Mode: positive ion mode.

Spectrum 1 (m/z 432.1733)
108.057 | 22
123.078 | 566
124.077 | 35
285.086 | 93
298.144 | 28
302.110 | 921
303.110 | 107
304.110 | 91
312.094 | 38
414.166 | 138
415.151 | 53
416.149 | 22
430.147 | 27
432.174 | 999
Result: Candidate ion formulas, none certain: C19H27N3NaO7+, score 0.25; C21H26N3O7+, score 0.14. Observed at 4.9 min.

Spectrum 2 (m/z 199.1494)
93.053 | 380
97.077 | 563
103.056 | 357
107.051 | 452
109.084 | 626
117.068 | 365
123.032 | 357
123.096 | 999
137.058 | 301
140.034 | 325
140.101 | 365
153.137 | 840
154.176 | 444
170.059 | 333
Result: No confident match or formula. Observed at 4.9 min.

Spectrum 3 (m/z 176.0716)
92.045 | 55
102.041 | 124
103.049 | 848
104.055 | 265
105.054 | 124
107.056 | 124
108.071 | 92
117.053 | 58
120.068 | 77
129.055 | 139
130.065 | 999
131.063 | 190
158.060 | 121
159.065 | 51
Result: The ion is C10H10NO2+. This scan alone may not settle the call. Some main peaks are unassigned, so the spectrum may be mixed. Observed at 5.0 min.

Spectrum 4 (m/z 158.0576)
101.056 | 279
103.053 | 999
110.092 | 287
116.049 | 393 C8H6N+ (loss of H3NaO)
128.161 | 156
130.064 | 303
131.059 | 336
Result: Best ion formula, uncertain: C8H9NNaO+. Another ion of the same compound would help confirm this. Observed at 5.0 min.

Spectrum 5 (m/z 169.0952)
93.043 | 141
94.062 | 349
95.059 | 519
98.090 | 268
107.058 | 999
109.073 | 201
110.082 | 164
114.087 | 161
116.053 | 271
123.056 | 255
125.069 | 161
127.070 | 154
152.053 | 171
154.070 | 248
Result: Mass differences fit C2H4O2 to 109.073, C2H5NO2 to 94.062. Observed at 5.0 min.

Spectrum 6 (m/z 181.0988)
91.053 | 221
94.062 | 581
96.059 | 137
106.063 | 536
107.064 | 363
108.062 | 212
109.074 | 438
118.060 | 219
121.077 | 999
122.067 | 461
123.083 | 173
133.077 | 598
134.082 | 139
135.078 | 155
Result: Best ion formula, uncertain: C9H13N2O2+. Some main peaks are unassigned, so the spectrum may be mixed. Observed at 5.0 min.

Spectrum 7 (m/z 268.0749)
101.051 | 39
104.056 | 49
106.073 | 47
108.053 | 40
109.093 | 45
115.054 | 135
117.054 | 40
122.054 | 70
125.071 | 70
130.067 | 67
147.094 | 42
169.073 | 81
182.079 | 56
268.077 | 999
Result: Candidate ion formulas, none certain: C11H14N3O3S+, score 0.46. Observed at 5.0 min.

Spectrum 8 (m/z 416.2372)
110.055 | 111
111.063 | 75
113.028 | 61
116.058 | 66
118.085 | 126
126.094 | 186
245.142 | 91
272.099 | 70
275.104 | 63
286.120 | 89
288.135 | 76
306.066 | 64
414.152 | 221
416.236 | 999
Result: Low-mass fragments fit 118.085 C5H12NO2+. Observed at 5.0 min.

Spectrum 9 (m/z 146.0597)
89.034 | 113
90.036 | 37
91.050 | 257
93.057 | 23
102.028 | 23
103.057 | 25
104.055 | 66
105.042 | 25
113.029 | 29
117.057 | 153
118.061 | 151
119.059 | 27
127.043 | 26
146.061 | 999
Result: The ion is C9H8NO+. This scan alone may not settle the call. Observed at 5.1 min.

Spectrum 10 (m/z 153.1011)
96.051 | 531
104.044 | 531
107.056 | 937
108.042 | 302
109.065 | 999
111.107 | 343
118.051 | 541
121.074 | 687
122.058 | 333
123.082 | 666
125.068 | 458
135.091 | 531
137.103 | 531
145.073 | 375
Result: The ion is C8H13N2O+. This scan alone may not settle the call. Some main peaks are unassigned, so the spectrum may be mixed. Observed at 5.1 min.

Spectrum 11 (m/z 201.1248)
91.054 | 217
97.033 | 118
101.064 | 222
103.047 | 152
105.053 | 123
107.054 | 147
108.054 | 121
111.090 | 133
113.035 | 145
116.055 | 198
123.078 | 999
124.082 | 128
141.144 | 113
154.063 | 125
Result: Candidate ion formulas, none certain: C9H17N2O3+, score 0.11. Mass differences fit C6H6 to 123.078. Observed at 5.1 min.

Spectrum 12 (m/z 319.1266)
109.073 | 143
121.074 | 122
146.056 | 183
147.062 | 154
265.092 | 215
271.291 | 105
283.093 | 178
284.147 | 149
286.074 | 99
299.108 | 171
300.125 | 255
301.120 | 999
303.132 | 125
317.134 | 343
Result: Mass differences fit 3 H2O to 265.092. Observed at 5.1 min.

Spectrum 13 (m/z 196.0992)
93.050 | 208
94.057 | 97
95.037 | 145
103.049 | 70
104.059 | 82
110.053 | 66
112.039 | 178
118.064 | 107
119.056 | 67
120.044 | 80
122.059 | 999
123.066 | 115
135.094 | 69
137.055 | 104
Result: Candidate ion formulas, none certain: C10H14NO3+, score 0.22. Observed at 5.2 min.

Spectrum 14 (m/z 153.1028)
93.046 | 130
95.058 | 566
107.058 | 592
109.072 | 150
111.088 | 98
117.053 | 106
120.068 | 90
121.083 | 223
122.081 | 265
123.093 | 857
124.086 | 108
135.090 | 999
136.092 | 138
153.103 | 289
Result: Likely formula C8H12N2O ([M+H]+, ion C8H13N2O+). Some main peaks are unassigned, so the spectrum may be mixed. Observed at 5.2 min.

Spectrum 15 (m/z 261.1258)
91.050 | 339 C2H7N2O2+ (loss of C12H10O)
96.072 | 35
103.051 | 137 C3H7N2O2+ (loss of C11H10O)
107.047 | 999 C7H7O+ (loss of C7H10N2O2)
108.051 | 148
110.062 | 41
113.070 | 62 C5H9N2O+ (loss of C9H8O2)
119.054 | 78
120.078 | 70
123.084 | 38
125.072 | 35
130.061 | 80
136.075 | 132 C8H10NO+ (loss of C6H7NO2)
261.126 | 211
Result: [M+H]+ of C14H16N2O3; probably cyclo(tyrosyl-prolyl), O=C1NC(Cc2ccc(O)cc2)C(=O)N2CCCC12 or a near isomer. Observed at 5.3 min.
Chance of each structure for C14H16N2O3 [M+H]+: cyclo(tyrosyl-prolyl), O=C1NC(Cc2ccc(O)cc2)C(=O)N2CCCC12 (0.72); O=C1NC2CCCN(C2=O)C1Cc1ccc(O)cc1 (0.04); not listed (0.24)

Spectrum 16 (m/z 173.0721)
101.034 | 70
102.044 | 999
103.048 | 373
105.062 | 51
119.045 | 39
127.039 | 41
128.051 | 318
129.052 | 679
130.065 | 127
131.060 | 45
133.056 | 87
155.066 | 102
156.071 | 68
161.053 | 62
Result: Mass differences fit HNCO to 130.065, CH3NO to 128.051. Observed at 5.3 min.

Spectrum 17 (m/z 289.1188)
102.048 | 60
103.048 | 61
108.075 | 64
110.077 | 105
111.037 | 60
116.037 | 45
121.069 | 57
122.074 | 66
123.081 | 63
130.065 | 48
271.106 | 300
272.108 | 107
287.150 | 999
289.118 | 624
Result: The ion is C15H17N2O4+. This scan alone may not settle the call. Observed at 5.4 min.

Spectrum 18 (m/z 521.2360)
98.058 | 21
107.049 | 444 C7H7O+
108.052 | 50
113.073 | 62
136.075 | 124 C8H10NO+
260.106 | 24
261.125 | 999
262.128 | 174
263.126 | 28
Result: The ion is C28H33N4O6+. This scan alone may not settle the call. Observed at 5.4 min.

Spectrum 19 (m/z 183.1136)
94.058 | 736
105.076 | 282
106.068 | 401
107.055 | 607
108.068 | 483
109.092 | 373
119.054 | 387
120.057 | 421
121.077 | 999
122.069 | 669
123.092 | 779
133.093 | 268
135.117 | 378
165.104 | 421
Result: Best ion formula, uncertain: C9H15N2O2+. Some main peaks are unassigned, so the spectrum may be mixed. Observed at 5.5 min.

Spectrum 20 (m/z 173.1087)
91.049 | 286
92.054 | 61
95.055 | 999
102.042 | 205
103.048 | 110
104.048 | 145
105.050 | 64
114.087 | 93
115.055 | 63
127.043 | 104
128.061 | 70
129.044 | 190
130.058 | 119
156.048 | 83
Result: Not annotated. Observed at 5.5 min.

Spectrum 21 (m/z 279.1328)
97.020 | 97
105.057 | 133
106.060 | 171
115.048 | 185 C4H7N2O2+ (loss of C10H12O2)
120.068 | 149
121.106 | 95
130.063 | 225 C9H8N+ (loss of C5H11NO4)
131.059 | 194 C8H7N2+ (loss of C6H12O4)
132.066 | 255 C5H10NO3+ (loss of C9H9NO)
147.091 | 999 C9H11N2+ (loss of C5H8O4)
148.093 | 234
260.197 | 100
263.096 | 571
277.112 | 197
Result: [M+H]+ of C14H18N2O4, probably alpha-ribazole, Cc1cc2ncn(C3OC(CO)C(O)C3O)c2cc1C. This scan alone may not settle the call. Observed at 5.5 min.
Chance of each structure for C14H18N2O4 [M+H]+: alpha-ribazole, Cc1cc2ncn(C3OC(CO)C(O)C3O)c2cc1C (0.76); not listed (0.24)

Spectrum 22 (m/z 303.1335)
98.060 | 21
115.053 | 67 C9H7+ (loss of C7H12N2O4)
123.078 | 27
130.068 | 28
143.071 | 23
195.093 | 22
261.127 | 46
284.132 | 103
285.124 | 999 C16H17N2O3+ (loss of H2O)
286.128 | 195
287.141 | 23
301.128 | 21
303.133 | 509
Result: Likely formula C16H18N2O4 ([M+H]+, ion C16H19N2O4+). This scan alone may not settle the call. Observed at 5.7 min.

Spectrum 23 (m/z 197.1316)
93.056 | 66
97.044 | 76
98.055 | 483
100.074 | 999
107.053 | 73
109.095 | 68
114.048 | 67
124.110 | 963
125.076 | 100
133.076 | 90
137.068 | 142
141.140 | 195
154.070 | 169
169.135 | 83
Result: Low-mass fragments fit 141.140 C8H17N2+. Observed at 5.7 min.

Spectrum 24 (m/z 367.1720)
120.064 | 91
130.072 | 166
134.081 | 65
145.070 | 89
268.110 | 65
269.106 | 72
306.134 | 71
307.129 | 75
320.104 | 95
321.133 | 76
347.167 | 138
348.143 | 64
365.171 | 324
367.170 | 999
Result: Low-mass fragments fit 120.064 C4H10NO3+. Observed at 5.7 min.

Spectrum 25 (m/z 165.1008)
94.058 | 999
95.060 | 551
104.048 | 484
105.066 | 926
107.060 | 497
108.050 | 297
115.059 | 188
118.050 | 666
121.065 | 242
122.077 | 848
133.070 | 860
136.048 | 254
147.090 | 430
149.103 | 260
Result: Mass differences fit H2O to 147.090. Observed at 5.8 min.

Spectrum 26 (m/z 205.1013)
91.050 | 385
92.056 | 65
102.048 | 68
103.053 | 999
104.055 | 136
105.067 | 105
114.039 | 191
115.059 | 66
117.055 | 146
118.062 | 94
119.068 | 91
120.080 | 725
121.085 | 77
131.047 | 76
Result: The ion at 103.053 would be the monomer if this is a proton-bound dimer. Candidate ion formulas, none certain: C8H17N2O2S+, score 0.13. Observed at 5.9 min.

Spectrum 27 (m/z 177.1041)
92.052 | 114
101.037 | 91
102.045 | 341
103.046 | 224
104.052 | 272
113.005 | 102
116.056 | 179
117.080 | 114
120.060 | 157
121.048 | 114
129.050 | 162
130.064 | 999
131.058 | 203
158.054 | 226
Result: The ion is C10H13N2O+. This scan alone may not settle the call. Some main peaks are unassigned, so the spectrum may be mixed. Observed at 5.9 min.

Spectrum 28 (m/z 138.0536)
94.003 | 47
96.041 | 378
97.042 | 310
108.148 | 60
112.045 | 293
120.044 | 999 C7H6NO+ (loss of H2O)
Result: Best ion formula, uncertain: C7H8NO2+. This scan alone may not settle the call. Observed at 5.9 min.

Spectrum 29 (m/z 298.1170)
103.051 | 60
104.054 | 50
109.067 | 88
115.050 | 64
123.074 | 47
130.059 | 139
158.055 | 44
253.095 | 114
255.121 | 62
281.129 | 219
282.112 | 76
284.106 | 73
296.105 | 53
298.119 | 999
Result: Mass differences fit CH3NO to 253.095. Observed at 6.0 min.

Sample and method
Species: Bacteria (unidentified marine isolate)
Instrument: micrOTOF-Q II
Preparation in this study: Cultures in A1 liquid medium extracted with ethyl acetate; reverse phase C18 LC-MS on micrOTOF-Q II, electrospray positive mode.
Material: bacterial culture extract
Insecticidal activity class: C
Medium: A1 liquid medium
Extract: ethyl acetate
Method: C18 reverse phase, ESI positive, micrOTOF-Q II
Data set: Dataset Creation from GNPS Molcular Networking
Keywords: Marine, Bacteria
